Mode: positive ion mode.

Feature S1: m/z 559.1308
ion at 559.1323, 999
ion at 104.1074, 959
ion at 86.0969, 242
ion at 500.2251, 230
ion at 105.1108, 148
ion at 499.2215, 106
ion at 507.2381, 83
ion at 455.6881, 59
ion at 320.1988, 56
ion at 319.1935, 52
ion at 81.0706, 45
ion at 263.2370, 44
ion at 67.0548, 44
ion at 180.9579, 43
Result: Low-mass fragments fit 104.1074 C5H14NO+, 86.0969 C5H12N+. Possible markers: 104.1074 (choline). The spectrum may be mixed. tR 9.2 min. CE 40.

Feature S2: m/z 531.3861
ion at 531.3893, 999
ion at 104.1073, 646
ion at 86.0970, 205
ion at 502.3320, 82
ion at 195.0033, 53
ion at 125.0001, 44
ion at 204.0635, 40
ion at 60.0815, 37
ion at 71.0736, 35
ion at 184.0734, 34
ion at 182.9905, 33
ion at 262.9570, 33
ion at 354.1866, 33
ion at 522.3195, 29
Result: Low-mass fragments fit 104.1073 C5H14NO+, 86.0970 C5H12N+, 60.0815 C3H10N+. Possible markers: 104.1073 (choline). Formula candidates: C23H56N4O7P+ 0.19. The spectrum may be mixed. tR 9.2 min. CE 40.

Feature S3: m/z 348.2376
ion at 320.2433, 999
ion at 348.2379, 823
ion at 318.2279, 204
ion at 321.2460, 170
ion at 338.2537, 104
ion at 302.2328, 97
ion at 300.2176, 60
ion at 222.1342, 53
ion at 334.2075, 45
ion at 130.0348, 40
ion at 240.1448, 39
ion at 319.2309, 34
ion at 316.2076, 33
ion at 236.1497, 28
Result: Losses from the precursor: CO to 320.2433, CH2O to 318.2279. Formula candidates: C17H34NO6+ 0.90. Top candidate: [M+H]+ of C17H33NO6. Assuming C17H34NO6+: fragments: 320.2433 C16H34NO5+, 318.2279 C16H32NO5+, 302.2328 C16H32NO4+, 300.2176 C16H30NO4+, 222.1342 C9H20NO5+. tR 9.3 min. CE 40.

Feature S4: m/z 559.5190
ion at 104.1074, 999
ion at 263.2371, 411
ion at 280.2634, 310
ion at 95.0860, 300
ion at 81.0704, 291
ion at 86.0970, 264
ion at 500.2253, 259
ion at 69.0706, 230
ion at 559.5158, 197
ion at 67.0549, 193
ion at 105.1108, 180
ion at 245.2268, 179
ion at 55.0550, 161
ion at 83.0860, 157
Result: A weak lead: FA 18:2 amide, C18H33NO, [2M+H]+. Another ion of the same compound would help confirm this. The spectrum may be mixed. tR 9.2 min. CE 40.
Peaks:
  m/z 559.5158 C36H67N2O2+ precursor
  m/z 280.2634 C18H34NO+
  m/z 263.2371 C18H31O+
  m/z 245.2268 C18H29+
  m/z 104.1074 C5H14NO+
  m/z 95.0860 C7H11+
  m/z 86.0970 C5H12N+
  m/z 83.0860 C6H11+
  m/z 81.0704 C6H9+
  m/z 69.0706 C5H9+
  m/z 67.0549 C5H7+
  m/z 55.0550 C4H7+

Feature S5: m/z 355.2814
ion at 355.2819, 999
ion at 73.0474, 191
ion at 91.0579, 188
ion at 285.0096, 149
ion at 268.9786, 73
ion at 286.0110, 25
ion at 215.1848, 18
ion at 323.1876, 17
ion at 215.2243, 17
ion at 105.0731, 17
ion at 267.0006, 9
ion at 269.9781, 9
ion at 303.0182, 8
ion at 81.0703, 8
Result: Reads as siloxane background ion. tR 9.3 min. CE 40.

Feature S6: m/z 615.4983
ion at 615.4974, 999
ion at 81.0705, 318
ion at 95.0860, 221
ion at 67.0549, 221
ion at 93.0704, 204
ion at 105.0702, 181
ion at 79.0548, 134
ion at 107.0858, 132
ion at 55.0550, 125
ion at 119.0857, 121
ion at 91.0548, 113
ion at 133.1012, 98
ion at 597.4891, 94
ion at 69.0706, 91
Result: Losses from the precursor: H2O to 597.4891. Low-mass fragments fit 133.1012 C10H13+, 119.0857 C9H11+, 107.0858 C8H11+, 105.0702 C8H9+, 95.0860 C7H11+, 93.0704 C7H9+, 91.0548 C7H7+, 81.0705 C6H9+, 79.0548 C6H7+, 69.0706 C5H9+, 67.0549 C5H7+, 55.0550 C4H7+. Possible markers: 91.0548 (benzyl or tropylium). tR 9.2 min. CE 40.

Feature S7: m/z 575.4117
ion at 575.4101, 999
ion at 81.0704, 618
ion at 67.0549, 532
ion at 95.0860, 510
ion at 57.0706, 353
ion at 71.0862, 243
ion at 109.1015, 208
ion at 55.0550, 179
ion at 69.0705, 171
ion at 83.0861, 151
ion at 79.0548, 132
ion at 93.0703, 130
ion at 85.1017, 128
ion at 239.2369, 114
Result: Low-mass fragments fit 109.1015 C8H13+, 95.0860 C7H11+, 93.0703 C7H9+, 85.1017 C6H13+, 83.0861 C6H11+, 81.0704 C6H9+, 79.0548 C6H7+, 71.0862 C5H11+, 69.0705 C5H9+, 67.0549 C5H7+, 57.0706 C4H9+, 55.0550 C4H7+. Formula candidates: C38H55O4+ 0.19. The spectrum may be mixed. tR 9.2 min. CE 40.

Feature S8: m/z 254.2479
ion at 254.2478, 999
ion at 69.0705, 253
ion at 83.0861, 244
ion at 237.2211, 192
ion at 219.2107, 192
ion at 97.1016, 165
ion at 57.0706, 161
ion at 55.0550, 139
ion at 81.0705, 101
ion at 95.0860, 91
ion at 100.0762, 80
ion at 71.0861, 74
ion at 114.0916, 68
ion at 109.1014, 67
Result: Likely formula C16H31NO ([M+H]+, ion C16H32NO+). Likely class: Fatty Acyls. tR 9.2 min. CE 40.
Peaks:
  m/z 254.2478 C16H32NO+ precursor
  m/z 237.2211 C16H29O+ loss of NH3
  m/z 219.2107 C16H27+ loss of H2O + NH3
  m/z 114.0916 C6H12NO+
  m/z 109.1014 C8H13+
  m/z 100.0762 C5H10NO+
  m/z 97.1016 C7H13+
  m/z 95.0860 C7H11+
  m/z 83.0861 C6H11+
  m/z 81.0705 C6H9+
  m/z 71.0861 C5H11+
  m/z 69.0705 C5H9+
  m/z 57.0706 C4H9+
  m/z 55.0550 C4H7+

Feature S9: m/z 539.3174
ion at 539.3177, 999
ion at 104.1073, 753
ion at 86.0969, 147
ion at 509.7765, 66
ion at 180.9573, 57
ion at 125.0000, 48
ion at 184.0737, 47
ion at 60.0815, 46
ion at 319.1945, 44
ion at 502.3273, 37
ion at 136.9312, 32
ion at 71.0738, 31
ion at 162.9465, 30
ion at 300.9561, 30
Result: Low-mass fragments fit 104.1073 C5H14NO+, 86.0969 C5H12N+, 60.0815 C3H10N+. Possible markers: 104.1073 (choline). tR 9.2 min. CE 40.

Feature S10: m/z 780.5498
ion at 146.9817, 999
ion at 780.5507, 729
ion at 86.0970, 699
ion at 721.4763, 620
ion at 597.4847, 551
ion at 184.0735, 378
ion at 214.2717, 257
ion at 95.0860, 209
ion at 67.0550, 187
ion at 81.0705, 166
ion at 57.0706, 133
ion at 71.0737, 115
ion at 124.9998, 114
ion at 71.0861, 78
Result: Likely formula C42H80NO8P ([M+Na]+, ion C42H80NNaO8P+). Likely class: Glycerophospholipids. tR 9.3 min. CE 40.
Peaks:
  m/z 780.5507 C42H80NNaO8P+ precursor
  m/z 146.9817 C2H5NaO4P+
  m/z 95.0860 C7H11+
  m/z 86.0970 C5H12N+
  m/z 81.0705 C6H9+
  m/z 71.0861 C5H11+
  m/z 67.0550 C5H7+
  m/z 57.0706 C4H9+

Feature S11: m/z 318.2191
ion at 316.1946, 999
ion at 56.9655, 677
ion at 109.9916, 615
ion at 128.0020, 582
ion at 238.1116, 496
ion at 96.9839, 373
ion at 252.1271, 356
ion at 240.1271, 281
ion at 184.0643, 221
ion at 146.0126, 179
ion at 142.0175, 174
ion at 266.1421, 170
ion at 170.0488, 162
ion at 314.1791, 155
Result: Tentative composition C18H33KNO+. Another ion of the same compound would help confirm this. tR 9.2 min. CE 40.

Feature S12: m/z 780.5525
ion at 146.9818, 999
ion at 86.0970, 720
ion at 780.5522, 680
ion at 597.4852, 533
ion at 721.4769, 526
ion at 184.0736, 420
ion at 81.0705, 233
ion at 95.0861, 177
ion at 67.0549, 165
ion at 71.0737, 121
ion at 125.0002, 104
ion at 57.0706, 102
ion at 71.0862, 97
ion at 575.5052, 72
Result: Likely formula C42H80NO8P ([M+Na]+, ion C42H80NNaO8P+). Likely class: Glycerophospholipids. tR 9.3 min. CE 40.
Peaks:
  m/z 780.5522 C42H80NNaO8P+ precursor
  m/z 721.4769 C39H71NaO8P+ loss of C3H9N
  m/z 146.9818 C2H5NaO4P+
  m/z 95.0861 C7H11+
  m/z 86.0970 C5H12N+
  m/z 81.0705 C6H9+
  m/z 71.0862 C5H11+
  m/z 67.0549 C5H7+
  m/z 57.0706 C4H9+

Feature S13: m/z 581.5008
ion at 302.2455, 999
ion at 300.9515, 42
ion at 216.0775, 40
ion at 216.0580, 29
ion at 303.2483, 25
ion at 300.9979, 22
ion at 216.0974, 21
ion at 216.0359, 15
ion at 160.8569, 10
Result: Tentative composition C36H66N2NaO2+. This scan alone may not settle the call. tR 9.2 min. CE 40.
Peaks:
  m/z 302.2455 C18H33NNaO+

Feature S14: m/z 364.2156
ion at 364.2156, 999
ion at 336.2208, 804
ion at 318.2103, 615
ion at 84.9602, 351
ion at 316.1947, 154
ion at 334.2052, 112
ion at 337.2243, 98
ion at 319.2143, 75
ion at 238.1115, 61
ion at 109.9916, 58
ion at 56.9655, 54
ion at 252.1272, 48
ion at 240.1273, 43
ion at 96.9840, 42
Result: Probably not a sample metabolite as such: calcium adduct ion, CaC16H37N2O2Cl+. tR 9.2 min. CE 40.

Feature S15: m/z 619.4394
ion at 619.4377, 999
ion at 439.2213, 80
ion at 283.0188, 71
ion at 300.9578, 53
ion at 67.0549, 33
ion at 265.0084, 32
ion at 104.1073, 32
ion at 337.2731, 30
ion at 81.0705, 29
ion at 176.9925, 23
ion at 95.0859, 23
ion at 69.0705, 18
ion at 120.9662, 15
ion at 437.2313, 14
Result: Low-mass fragments fit 104.1073 C5H14NO+, 95.0859 C7H11+, 81.0705 C6H9+, 69.0705 C5H9+, 67.0549 C5H7+. Possible markers: 104.1073 (choline). tR 9.2 min. CE 40.

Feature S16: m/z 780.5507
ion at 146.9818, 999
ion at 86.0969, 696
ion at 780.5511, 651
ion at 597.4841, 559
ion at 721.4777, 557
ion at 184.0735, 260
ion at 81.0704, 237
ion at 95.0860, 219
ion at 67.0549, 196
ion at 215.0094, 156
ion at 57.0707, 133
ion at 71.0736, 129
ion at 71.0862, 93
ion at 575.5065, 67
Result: Likely formula C42H80NO8P ([M+Na]+, ion C42H80NNaO8P+). Likely class: Glycerophospholipids. tR 9.2 min. CE 40.
Peaks:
  m/z 780.5511 C42H80NNaO8P+ precursor
  m/z 721.4777 C39H71NaO8P+ loss of C3H9N
  m/z 575.5065 C37H67O4+
  m/z 215.0094 C6H9NaO5P+
  m/z 146.9818 C2H5NaO4P+
  m/z 95.0860 C7H11+
  m/z 86.0969 C5H12N+
  m/z 81.0704 C6H9+
  m/z 71.0862 C5H11+
  m/z 67.0549 C5H7+
  m/z 57.0707 C4H9+

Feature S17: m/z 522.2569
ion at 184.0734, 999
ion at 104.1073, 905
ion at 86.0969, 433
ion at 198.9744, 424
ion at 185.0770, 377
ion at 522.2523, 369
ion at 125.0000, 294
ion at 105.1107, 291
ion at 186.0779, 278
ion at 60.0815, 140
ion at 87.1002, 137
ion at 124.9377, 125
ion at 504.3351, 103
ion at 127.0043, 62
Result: Tentative composition C25H42NNaO7P+. Likely class: Glycerophospholipids. This scan alone may not settle the call. The spectrum may be mixed. tR 9.2 min. CE 40.
Peaks:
  m/z 104.1073 C5H14NO+
  m/z 86.0969 C5H12N+
  m/z 60.0815 C3H10N+

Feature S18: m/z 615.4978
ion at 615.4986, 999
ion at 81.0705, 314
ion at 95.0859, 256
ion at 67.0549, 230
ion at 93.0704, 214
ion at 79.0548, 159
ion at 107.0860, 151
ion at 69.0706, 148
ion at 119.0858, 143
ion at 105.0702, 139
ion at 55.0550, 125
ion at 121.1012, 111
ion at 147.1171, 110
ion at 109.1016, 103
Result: Low-mass fragments fit 147.1171 C11H15+, 121.1012 C9H13+, 119.0858 C9H11+, 109.1016 C8H13+, 107.0860 C8H11+, 105.0702 C8H9+, 95.0859 C7H11+, 93.0704 C7H9+, 81.0705 C6H9+, 79.0548 C6H7+, 69.0706 C5H9+, 67.0549 C5H7+, 55.0550 C4H7+. tR 9.2 min. CE 40.

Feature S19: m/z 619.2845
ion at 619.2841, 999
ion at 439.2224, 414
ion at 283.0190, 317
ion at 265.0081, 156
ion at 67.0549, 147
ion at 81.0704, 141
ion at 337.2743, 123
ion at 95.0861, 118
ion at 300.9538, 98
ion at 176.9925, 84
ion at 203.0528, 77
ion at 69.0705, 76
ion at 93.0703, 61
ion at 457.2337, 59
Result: A weak lead: LPI 18:2, C27H49O12P, [M+Na]+. tR 9.2 min. CE 40.
Peaks:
  m/z 619.2841 C27H49NaO12P+ precursor
  m/z 457.2337 C21H39NaO7P+
  m/z 439.2224 C21H37NaO6P+
  m/z 337.2743 C21H37O3+
  m/z 283.0190 C6H13NaO9P+
  m/z 265.0081 C6H11NaO8P+
  m/z 203.0528 C6H12NaO6+
  m/z 176.9925 C3H7NaO5P+
  m/z 95.0861 C7H11+
  m/z 93.0703 C7H9+
  m/z 81.0704 C6H9+
  m/z 69.0705 C5H9+
  m/z 67.0549 C5H7+

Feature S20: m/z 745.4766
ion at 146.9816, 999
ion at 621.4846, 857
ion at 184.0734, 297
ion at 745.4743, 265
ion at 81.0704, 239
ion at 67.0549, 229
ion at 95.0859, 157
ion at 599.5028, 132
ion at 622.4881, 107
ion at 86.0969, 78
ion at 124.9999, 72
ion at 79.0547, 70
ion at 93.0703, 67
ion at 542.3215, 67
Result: Low-mass fragments fit 95.0859 C7H11+, 93.0703 C7H9+, 86.0969 C5H12N+, 81.0704 C6H9+, 79.0547 C6H7+, 67.0549 C5H7+. tR 9.2 min. CE 40.

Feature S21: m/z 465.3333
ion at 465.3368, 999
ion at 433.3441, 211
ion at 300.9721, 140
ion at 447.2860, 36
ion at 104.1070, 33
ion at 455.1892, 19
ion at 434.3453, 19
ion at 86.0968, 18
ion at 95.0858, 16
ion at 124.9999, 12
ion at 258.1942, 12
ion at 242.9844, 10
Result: Tentative composition C29H46NaO3+. Another ion of the same compound would help confirm this. tR 9.3 min. CE 40.

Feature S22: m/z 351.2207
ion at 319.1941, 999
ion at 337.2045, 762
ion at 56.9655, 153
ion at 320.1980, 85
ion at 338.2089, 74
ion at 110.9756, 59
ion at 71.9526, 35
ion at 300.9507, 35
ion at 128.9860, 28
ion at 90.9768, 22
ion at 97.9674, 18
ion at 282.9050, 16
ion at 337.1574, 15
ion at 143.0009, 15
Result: Formula candidates: C17H35O5S+ 0.33. tR 9.2 min. CE 40.

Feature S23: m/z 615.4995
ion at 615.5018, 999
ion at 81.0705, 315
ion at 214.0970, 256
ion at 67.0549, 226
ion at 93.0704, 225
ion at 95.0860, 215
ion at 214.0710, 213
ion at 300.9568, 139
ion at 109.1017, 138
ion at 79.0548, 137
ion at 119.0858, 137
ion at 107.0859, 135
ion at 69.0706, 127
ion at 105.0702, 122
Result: Low-mass fragments fit 119.0858 C9H11+, 109.1017 C8H13+, 107.0859 C8H11+, 105.0702 C8H9+, 95.0860 C7H11+, 93.0704 C7H9+, 81.0705 C6H9+, 79.0548 C6H7+, 69.0706 C5H9+, 67.0549 C5H7+. tR 9.2 min. CE 40.

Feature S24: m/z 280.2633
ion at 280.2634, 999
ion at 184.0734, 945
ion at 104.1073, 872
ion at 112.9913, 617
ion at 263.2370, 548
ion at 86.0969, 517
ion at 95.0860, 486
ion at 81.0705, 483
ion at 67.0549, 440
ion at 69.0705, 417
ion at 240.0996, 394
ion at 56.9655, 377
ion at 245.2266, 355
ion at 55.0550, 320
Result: Losses from the precursor: NH3 to 263.2370, H2O + NH3 to 245.2266. Low-mass fragments fit 104.1073 C5H14NO+, 95.0860 C7H11+, 86.0969 C5H12N+, 81.0705 C6H9+, 69.0705 C5H9+, 67.0549 C5H7+, 55.0550 C4H7+. Possible markers: 104.1073 (choline). The spectrum may be mixed. tR 9.2 min. CE 40.

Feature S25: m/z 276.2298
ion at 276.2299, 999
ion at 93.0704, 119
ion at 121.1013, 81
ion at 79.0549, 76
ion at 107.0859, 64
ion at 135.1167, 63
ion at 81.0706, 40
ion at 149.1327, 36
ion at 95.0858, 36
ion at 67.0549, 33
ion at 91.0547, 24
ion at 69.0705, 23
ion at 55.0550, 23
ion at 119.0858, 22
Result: A weak lead: FA 16:1 amide, C16H31NO, [M+Na]+. Another ion of the same compound would help confirm this. tR 9.2 min. CE 40.
Peaks:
  m/z 276.2299 C16H31NNaO+ precursor
  m/z 149.1327 C11H17+
  m/z 135.1167 C10H15+
  m/z 121.1013 C9H13+
  m/z 119.0858 C9H11+
  m/z 107.0859 C8H11+
  m/z 95.0858 C7H11+
  m/z 93.0704 C7H9+
  m/z 91.0547 C7H7+
  m/z 81.0706 C6H9+
  m/z 79.0549 C6H7+
  m/z 69.0705 C5H9+
  m/z 67.0549 C5H7+
  m/z 55.0550 C4H7+

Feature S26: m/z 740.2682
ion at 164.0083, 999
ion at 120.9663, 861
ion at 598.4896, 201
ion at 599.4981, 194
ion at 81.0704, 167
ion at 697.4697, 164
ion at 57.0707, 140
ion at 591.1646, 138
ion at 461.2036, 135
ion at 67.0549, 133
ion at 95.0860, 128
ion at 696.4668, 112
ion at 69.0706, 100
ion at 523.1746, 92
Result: Low-mass fragments fit 95.0860 C7H11+, 81.0704 C6H9+, 69.0706 C5H9+, 67.0549 C5H7+, 57.0707 C4H9+. The spectrum may be mixed. tR 9.2 min. CE 40.

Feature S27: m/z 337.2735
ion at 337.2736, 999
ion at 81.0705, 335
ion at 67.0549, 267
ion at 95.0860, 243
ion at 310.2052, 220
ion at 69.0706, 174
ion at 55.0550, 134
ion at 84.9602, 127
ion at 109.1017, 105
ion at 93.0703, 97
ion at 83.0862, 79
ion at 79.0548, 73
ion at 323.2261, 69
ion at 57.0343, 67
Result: A weak lead: MG 18:2, C21H38O4, [M+H-H2O]+. tR 9.2 min. CE 40.
Peaks:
  m/z 337.2736 C21H37O3+ precursor
  m/z 109.1017 C8H13+
  m/z 95.0860 C7H11+
  m/z 93.0703 C7H9+
  m/z 83.0862 C6H11+
  m/z 81.0705 C6H9+
  m/z 79.0548 C6H7+
  m/z 69.0706 C5H9+
  m/z 67.0549 C5H7+
  m/z 57.0343 C3H5O+
  m/z 55.0550 C4H7+

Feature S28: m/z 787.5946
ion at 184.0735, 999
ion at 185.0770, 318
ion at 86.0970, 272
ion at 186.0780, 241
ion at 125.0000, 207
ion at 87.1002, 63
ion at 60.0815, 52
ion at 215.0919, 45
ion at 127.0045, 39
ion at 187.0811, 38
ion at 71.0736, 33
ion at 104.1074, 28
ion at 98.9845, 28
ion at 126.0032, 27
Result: Low-mass fragments fit 86.0970 C5H12N+, 60.0815 C3H10N+. tR 9.2 min. CE 40.

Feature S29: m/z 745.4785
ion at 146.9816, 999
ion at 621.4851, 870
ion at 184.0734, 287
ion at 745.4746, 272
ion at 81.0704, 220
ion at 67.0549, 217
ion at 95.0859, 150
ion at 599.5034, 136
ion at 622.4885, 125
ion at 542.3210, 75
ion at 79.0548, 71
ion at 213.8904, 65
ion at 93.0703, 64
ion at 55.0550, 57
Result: Low-mass fragments fit 95.0859 C7H11+, 93.0703 C7H9+, 81.0704 C6H9+, 79.0548 C6H7+, 67.0549 C5H7+, 55.0550 C4H7+. tR 9.2 min. CE 40.

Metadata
Sample origin: Triticum aestivum
Acquired on: Thermo Q Exactive HF-X Orbitrap
Material: grain
Extract: 80% methanol
Strain: Zhengmai 7698
Method: positive polarity, C18
Sample metadata: sample source: wheat grains; cultivar: ZM7698
Data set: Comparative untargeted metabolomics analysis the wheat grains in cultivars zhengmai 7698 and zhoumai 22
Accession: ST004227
